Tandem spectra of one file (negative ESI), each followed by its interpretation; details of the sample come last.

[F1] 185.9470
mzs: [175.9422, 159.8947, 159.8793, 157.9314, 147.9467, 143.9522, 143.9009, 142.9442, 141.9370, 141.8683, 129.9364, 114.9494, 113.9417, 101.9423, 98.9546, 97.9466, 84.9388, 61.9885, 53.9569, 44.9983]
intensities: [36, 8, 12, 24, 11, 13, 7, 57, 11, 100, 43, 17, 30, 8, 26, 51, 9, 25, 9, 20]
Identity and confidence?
Likely inorganic or metal-containing ion. Estimated probability 0.65. The spectrum may be mixed. It comes off at 226 s. CE 40.

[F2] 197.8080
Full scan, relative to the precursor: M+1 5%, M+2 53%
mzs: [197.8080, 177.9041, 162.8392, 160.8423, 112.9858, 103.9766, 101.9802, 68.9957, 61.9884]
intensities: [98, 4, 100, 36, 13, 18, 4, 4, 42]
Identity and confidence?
Likely inorganic or metal-containing ion. A better scan would help confirm this. Estimated probability 0.73. It comes off at 227 s. CE 40.

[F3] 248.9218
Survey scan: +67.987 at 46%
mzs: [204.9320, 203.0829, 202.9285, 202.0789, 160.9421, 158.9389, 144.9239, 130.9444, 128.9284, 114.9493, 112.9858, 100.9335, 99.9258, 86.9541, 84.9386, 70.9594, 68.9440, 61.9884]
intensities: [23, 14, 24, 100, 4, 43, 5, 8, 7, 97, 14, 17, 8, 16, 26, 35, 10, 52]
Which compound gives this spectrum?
Likely inorganic or metal-containing ion. Estimated probability 0.80. It comes off at 226 s. CE 40.

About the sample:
Mass spectrometer: Thermo Orbitrap Exploris 240
Study design: Gastrolobium bilobum plants were studied to find the biosynthetic pathway leading to fluoroacetate. Plants were grown with or without sodium fluoride or fed 13C-labelled precursors, and different tissues were extracted and analysed by untargeted HILIC LC-MS.
Sample: run type: pooled QC; chromatography: HILIC; Acquity BEH (50 mm length × 2.1 mm i.d. 1.7 µm particle size); treatment factor: No Treatment; material: Plant
Dataset: Untargeted analysis of Gastrolobium bilobum
Repository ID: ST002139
